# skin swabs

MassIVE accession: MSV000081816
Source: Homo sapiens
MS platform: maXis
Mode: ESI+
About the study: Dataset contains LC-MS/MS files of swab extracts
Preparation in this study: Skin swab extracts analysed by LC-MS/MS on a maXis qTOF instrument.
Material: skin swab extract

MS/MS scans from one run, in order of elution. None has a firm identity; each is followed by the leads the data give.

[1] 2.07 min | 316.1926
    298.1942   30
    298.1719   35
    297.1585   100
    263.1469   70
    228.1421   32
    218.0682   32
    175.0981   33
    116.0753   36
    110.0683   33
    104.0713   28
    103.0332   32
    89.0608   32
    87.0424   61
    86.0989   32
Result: Best ion formula, uncertain: C19H26NO3+. This scan alone may not settle the call. Much of the strong signal is not assigned to this ion.

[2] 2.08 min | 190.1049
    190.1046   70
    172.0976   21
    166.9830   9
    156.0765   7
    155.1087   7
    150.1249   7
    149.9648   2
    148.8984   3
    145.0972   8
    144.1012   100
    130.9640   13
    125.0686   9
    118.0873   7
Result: Tentative formulas, best first: C8H16NO4+ (49% of fragment height). The first would be C8H15NO4 as [M+H]+. Under C8H16NO4+: fragment formulas: 172.0976 C8H14NO3+, 144.1012 C7H14NO2+, 118.0873 C5H12NO2+.

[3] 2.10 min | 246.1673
    246.1705   100 C12H24NO4+ precursor
    241.0010   1
    236.1067   1
    213.7961   2
    187.0983   10 C9H15O4+ (loss of C3H9N)
    176.9467   1
    145.1036   2
    144.1097   1
    135.0766   1
    132.0303   3 C4H6NO4+
    116.0718   1 C5H10NO2+
    107.0862   1 C8H11+
    86.0969   12 C5H12N+
    85.0288   2 C4H5O2+
Result: Best ion formula, uncertain: C12H24NO4+. This scan alone may not settle the call.

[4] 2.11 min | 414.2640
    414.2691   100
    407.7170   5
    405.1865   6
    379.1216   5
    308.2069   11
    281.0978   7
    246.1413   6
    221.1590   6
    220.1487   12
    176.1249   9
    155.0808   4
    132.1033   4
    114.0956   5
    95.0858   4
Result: Fragments with one fitting formula: 132.1033 C6H14NO2+.

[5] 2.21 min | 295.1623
    295.1636   39 C15H23N2O4+ precursor
    279.1201   8
    259.1511   9
    254.1535   3
    246.2116   3
    241.0111   13
    232.1528   11
    208.9760   9
    204.0561   4
    161.0592   9 C10H9O2+
    137.0794   11
    136.0763   100 C8H10NO+
    99.1180   13 C7H15+
Result: [M+H]+ of C15H22N2O4; a weak lead is H-Tyr-Ile-OH, CCC(C)C(NC(=O)C(N)Cc1ccc(O)cc1)C(=O)O or something close to it. This scan alone may not settle the call.
Chance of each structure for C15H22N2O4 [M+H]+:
- H-Tyr-Leu-OH, CC(C)CC(NC(=O)C(N)Cc1ccc(O)cc1)C(=O)O: 0.11
- H-Tyr-Ile-OH, CCC(C)C(NC(=O)C(N)Cc1ccc(O)cc1)C(=O)O: 0.04
- not listed: 0.85

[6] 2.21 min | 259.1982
    259.2009   26 C13H27N2O3+ precursor
    254.1617   7
    241.1523   6
    230.9274   7
    223.1654   8
    215.1567   7
    190.0820   10
    157.1469   14
    156.1391   100 C9H18NO+
    151.0736   6
    112.0232   7
    111.0829   7
    103.0783   9
    91.0539   7 C7H7+
Result: C13H27N2O3+; most likely C13H26N2O3 as [M+H]+. No structure assigned. This scan alone may not settle the call.

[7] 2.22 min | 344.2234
    329.2069   3
    328.2034   15
    327.2018   100 C14H31O8+ (loss of NH3)
    177.1129   6 C8H17O4+ (piece *CCOCCOCCOCCO)
    133.0869   12 C6H13O3+ (piece *CCOCCOCCO)
    89.0611   6 C4H9O2+ (piece *CCOCCO)
Result: heptaethylene glycol, OCCOCCOCCOCCOCCOCCOCCO; C14H30O8, [M+NH4]+. No standard was run. Class: Organooxygen compounds. This scan alone may not settle the call.
Chance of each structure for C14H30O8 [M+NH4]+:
- heptaethylene glycol, OCCOCCOCCOCCOCCOCCOCCO: 0.91
- not listed: 0.09

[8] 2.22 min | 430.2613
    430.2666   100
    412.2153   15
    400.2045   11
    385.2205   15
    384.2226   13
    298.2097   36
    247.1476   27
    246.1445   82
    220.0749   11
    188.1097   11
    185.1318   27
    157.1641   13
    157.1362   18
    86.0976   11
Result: Losses from the precursor: C2H6O to 384.2226. Fragments with one fitting formula: 86.0976 C5H12N+.

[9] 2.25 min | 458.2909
    458.2969   100 C20H44NO10+ precursor
    443.2333   2
    377.1818   3
    324.1935   3
    308.2078   9 C14H30NO6+
    283.2014   3
    264.1815   13 C12H26NO5+
    221.1629   4
    220.1547   13 C10H22NO4+
    204.1299   2
    176.1349   5
    132.1038   2
    115.0850   3
    87.0994   3
Result: Best ion formula, uncertain: C20H44NO10+. This scan alone may not settle the call.
Chance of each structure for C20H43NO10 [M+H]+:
- OCCOCCOCCOCCNCCOCCOCCOCCOCCOCCO: 0.17
- not listed: 0.83

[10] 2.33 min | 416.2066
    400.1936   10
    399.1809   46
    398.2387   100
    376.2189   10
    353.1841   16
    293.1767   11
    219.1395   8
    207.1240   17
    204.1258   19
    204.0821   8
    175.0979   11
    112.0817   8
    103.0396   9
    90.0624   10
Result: Losses from the precursor: NH3 to 399.1809.

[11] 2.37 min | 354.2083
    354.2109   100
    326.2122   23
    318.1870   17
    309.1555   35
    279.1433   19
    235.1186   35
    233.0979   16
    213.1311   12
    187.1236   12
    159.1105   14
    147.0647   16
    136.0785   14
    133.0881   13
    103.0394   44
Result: Best ion formula, uncertain: C15H32NO8+. This scan alone may not settle the call.

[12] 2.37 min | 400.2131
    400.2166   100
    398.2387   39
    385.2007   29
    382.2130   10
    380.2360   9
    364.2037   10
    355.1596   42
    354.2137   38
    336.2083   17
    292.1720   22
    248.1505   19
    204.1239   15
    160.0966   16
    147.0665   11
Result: No confident match or formula.

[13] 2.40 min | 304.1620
    287.1397   100 C16H19N2O3+ (loss of NH3)
    265.1081   25
    241.1218   17
    240.0906   15
    234.1154   21
    205.1587   22 C14H21O+ (loss of C2HN3O2)
    188.0688   35 C11H10NO2+
    170.0736   20
    165.1620   16
    159.0905   36 C10H11N2+
    143.1222   16
    141.1681   26
    130.0706   23
    116.0719   31 C5H10NO2+
Result: Best ion formula, uncertain: C16H22N3O3+. This scan alone may not settle the call.

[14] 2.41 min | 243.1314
    243.1347   100 C11H19N2O4+ precursor
    225.1219   16 C11H17N2O3+ (loss of H2O)
    211.1144   4
    199.1838   5
    198.1405   4
    197.1285   58 C10H17N2O2+ (loss of CH2O2)
    180.1122   4
    173.1285   4 C8H17N2O2+ (loss of C3H2O2)
    151.0742   3 C9H11O2+ (loss of C2H8N2O2)
    133.1007   4 C10H13+
    132.1276   4
    132.1014   43 C6H14NO2+
    86.0956   6 C5H12N+
    84.0479   4
Result: [M+H]+ of C11H18N2O4; a weak lead is Pyroglutamylleucine, CC(C)CC(NC(=O)C1CCC(=O)N1)C(=O)O or something close to it. Class: Carboxylic acids and derivatives.
Chance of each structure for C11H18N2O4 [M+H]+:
- Pyroglutamylleucine, CC(C)CC(NC(=O)C1CCC(=O)N1)C(=O)O: 0.43
- PyroglutamylIsoleucine, CCC(C)C(NC(=O)C1CCC(=O)N1)C(=O)O: 0.09
- not listed: 0.48

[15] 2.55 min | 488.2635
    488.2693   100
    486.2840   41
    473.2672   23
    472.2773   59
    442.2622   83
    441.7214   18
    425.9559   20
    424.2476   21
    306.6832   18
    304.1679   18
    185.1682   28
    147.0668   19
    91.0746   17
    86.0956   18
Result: Losses from the precursor: CH2O2 + H2O to 424.2476. Fragments with one fitting formula: 91.0746 C4H11O2+, 86.0956 C5H12N+.

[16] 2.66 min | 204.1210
    204.1212   69 C9H18NO4+ precursor
    188.1305   7
    188.0691   7
    187.1011   10
    186.1198   25
    185.9670   12
    185.0718   9
    174.1100   10
    159.1264   13
    158.1184   100 C8H16NO2+ (loss of CH2O2)
    145.0869   12 C7H13O3+ (loss of C2H5NO)
    132.1033   39 C6H14NO2+ (loss of C3H4O2)
    130.9432   6
    86.0990   32
Result: Best ion formula, uncertain: C9H18NO4+. Class: Carboxylic acids and derivatives.

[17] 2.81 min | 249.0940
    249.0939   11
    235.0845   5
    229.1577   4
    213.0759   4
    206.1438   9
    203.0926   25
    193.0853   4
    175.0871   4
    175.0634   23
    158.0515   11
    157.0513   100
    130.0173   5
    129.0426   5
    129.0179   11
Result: Tentative formulas, best first: C9H14N4NaO3+ (57% of fragment height).

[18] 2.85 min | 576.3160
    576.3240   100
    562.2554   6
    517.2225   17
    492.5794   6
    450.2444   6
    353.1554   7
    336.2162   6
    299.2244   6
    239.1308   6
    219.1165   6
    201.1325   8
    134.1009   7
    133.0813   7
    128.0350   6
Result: Not annotated.

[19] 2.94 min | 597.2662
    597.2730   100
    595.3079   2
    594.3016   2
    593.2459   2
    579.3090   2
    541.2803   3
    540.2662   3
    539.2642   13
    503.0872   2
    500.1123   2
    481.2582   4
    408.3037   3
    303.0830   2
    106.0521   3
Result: Best ion formula, uncertain: C31H42NaO10+.

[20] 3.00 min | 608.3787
    608.3801   100 C26H58NO14+ precursor
    606.2589   11
    605.3322   21
    605.2793   14
    591.3528   20 C26H55O14+ (loss of NH3)
    486.2352   11
    235.1166   13 C10H19O6+
    222.1462   19
    221.1386   13 C10H21O5+
    191.0908   17 C8H15O5+
    177.1129   22 C8H17O4+
    174.0513   12
    147.0645   15 C6H11O4+
    91.0557   18 C7H7+
Result: Best ion formula, uncertain: C26H58NO14+. This scan alone may not settle the call.

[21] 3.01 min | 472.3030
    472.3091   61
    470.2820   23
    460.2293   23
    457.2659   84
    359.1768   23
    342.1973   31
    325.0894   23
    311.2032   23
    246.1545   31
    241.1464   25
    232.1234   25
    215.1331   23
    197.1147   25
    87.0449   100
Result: Fragments with one fitting formula: 87.0449 C4H7O2+.

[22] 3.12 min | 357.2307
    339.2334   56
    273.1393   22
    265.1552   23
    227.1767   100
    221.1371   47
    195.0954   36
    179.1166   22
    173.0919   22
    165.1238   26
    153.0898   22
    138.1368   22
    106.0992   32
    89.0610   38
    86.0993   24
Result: Fragments with one fitting formula: 106.0992 C3H12N3O+, 89.0610 C4H9O2+.

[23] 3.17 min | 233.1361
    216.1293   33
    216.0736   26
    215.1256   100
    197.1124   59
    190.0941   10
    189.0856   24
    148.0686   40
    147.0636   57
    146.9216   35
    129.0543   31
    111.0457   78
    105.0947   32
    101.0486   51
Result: Losses from the precursor: H2O to 215.1256.

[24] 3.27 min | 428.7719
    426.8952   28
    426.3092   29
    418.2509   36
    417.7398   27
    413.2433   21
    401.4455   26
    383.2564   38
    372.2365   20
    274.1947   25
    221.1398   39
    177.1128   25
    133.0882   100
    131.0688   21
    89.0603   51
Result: Fragments with one fitting formula: 89.0603 C4H9O2+.

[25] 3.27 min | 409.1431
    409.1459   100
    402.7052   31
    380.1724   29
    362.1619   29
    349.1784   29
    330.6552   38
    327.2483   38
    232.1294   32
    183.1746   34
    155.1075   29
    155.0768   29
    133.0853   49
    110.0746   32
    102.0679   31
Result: Best ion formula, uncertain: C18H26NaO9+. This ion alone may not settle the call. Much of the strong signal is not assigned to this ion.

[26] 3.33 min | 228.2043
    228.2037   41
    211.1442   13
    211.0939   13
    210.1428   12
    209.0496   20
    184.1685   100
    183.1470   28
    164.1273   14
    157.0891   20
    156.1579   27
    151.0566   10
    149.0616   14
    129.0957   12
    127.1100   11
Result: Losses from the precursor: C2H7N to 183.1470.

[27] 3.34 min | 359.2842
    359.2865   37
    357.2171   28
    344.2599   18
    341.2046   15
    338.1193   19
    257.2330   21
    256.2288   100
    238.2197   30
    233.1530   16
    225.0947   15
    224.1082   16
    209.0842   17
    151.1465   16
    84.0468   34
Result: Unknown.

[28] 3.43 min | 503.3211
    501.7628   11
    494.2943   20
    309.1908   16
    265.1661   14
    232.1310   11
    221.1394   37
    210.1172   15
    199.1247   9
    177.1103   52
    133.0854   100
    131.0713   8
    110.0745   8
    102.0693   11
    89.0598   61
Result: Fragments with one fitting formula: 89.0598 C4H9O2+.

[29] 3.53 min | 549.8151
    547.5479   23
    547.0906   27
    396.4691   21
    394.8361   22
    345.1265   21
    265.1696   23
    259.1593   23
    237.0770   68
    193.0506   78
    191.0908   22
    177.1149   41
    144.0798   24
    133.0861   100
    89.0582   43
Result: Fragments with one fitting formula: 89.0582 C4H9O2+.
